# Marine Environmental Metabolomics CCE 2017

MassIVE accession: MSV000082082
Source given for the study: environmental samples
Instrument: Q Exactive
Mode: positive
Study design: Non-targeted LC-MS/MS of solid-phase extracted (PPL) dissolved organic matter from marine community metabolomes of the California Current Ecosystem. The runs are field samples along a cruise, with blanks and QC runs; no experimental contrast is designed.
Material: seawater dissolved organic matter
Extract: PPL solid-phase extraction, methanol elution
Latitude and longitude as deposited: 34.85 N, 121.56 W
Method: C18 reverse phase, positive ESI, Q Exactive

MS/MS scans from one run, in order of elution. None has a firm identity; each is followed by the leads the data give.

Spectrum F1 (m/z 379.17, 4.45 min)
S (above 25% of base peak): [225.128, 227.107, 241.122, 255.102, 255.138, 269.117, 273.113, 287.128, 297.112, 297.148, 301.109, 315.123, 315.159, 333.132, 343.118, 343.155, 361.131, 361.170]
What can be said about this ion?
Probably not a sample metabolite as such: calcium adduct ion, CaC15H33NO5S+.

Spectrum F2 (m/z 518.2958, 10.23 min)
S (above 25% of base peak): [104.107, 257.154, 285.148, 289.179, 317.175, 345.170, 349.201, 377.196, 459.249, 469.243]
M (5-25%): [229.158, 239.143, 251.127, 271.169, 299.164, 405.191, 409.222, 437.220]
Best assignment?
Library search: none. No formula scored well. Small ions: 104.107 C5H14NO+.

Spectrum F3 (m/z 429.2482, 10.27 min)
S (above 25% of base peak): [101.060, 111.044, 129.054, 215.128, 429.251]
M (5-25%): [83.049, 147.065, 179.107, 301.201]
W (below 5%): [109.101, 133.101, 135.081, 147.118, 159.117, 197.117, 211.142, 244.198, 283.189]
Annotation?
The ion at 215.128 would be the monomer if this is a proton-bound dimer. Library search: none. No formula scored well. Small ions: 147.065 C6H11O4+, 129.054 C6H9O3+, 111.044 C6H7O2+, 101.060 C5H9O2+, 83.049 C5H7O+.

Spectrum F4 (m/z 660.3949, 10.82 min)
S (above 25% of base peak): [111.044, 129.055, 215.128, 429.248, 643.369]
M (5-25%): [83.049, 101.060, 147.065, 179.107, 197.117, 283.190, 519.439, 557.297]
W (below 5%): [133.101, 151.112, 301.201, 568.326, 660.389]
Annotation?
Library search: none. No formula scored well. Small ions: 147.065 C6H11O4+, 129.055 C6H9O3+, 111.044 C6H7O2+, 101.060 C5H9O2+, 83.049 C5H7O+.

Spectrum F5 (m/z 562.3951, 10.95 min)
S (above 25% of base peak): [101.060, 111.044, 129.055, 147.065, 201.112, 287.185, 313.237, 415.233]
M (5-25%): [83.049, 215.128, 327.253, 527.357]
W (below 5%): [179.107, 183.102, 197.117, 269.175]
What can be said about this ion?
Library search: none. No formula scored well. Small ions: 147.065 C6H11O4+, 129.055 C6H9O3+, 111.044 C6H7O2+, 101.060 C5H9O2+, 83.049 C5H7O+.

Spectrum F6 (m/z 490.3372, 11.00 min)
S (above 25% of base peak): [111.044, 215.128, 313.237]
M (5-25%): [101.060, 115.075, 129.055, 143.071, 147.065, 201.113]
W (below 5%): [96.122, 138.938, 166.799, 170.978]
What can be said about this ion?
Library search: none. No formula scored well. Small ions: 147.065 C6H11O4+, 143.071 C7H11O3+, 129.055 C6H9O3+, 115.075 C6H11O2+, 111.044 C6H7O2+, 101.060 C5H9O2+.

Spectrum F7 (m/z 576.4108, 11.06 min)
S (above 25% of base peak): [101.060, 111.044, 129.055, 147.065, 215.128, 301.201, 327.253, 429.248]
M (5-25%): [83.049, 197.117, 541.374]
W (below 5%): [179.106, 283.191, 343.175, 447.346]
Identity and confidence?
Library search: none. No formula scored well. Small ions: 147.065 C6H11O4+, 129.055 C6H9O3+, 111.044 C6H7O2+, 101.060 C5H9O2+, 83.049 C5H7O+.

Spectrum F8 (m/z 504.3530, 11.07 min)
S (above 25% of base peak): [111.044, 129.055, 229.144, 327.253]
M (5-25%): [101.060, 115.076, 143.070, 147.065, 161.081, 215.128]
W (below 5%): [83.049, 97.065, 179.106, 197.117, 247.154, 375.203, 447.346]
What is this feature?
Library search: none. No formula scored well. Small ions: 161.081 C7H13O4+, 147.065 C6H11O4+, 143.070 C7H11O3+, 129.055 C6H9O3+, 115.076 C6H11O2+, 111.044 C6H7O2+, 101.060 C5H9O2+.

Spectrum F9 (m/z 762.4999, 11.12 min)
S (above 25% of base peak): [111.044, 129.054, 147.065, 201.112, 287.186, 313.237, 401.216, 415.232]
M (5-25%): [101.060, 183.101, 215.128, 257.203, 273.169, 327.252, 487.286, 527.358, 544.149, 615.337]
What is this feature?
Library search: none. No formula scored well. Small ions: 147.065 C6H11O4+, 129.054 C6H9O3+, 111.044 C6H7O2+, 101.060 C5H9O2+.

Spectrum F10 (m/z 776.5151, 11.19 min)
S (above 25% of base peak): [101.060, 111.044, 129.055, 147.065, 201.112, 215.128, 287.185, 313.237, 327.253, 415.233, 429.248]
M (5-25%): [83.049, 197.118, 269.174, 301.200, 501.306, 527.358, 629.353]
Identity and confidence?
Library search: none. No formula scored well. Small ions: 147.065 C6H11O4+, 129.055 C6H9O3+, 111.044 C6H7O2+, 101.060 C5H9O2+, 83.049 C5H7O+.

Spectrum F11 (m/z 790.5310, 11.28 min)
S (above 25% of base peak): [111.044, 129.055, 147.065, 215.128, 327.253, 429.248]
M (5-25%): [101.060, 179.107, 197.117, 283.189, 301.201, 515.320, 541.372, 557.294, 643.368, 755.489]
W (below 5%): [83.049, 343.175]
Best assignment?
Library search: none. No formula scored well. Small ions: 129.055 C6H9O3+, 111.044 C6H7O2+, 101.060 C5H9O2+.

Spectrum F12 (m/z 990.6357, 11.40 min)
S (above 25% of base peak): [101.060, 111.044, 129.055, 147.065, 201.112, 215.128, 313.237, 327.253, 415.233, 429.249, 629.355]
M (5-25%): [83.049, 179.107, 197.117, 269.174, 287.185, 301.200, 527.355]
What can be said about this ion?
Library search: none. No formula scored well. Small ions: 147.065 C6H11O4+, 129.055 C6H9O3+, 111.044 C6H7O2+, 101.060 C5H9O2+, 83.049 C5H7O+.

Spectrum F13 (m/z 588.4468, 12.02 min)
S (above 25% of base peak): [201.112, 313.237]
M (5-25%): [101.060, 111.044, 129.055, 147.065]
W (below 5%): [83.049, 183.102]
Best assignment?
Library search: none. No formula scored well. Small ions: 129.055 C6H9O3+, 111.044 C6H7O2+, 101.060 C5H9O2+.

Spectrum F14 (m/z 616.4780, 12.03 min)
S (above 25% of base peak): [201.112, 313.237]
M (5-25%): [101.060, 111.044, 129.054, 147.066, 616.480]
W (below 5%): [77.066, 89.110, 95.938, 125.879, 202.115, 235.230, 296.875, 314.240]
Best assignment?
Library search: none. No formula scored well. Small ions: 147.066 C6H11O4+, 129.054 C6H9O3+, 111.044 C6H7O2+, 101.060 C5H9O2+.

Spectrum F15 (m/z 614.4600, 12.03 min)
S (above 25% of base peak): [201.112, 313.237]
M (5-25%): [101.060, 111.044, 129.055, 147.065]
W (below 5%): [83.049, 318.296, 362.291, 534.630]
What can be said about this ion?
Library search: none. No formula scored well. Small ions: 147.065 C6H11O4+, 129.055 C6H9O3+, 111.044 C6H7O2+, 101.060 C5H9O2+.
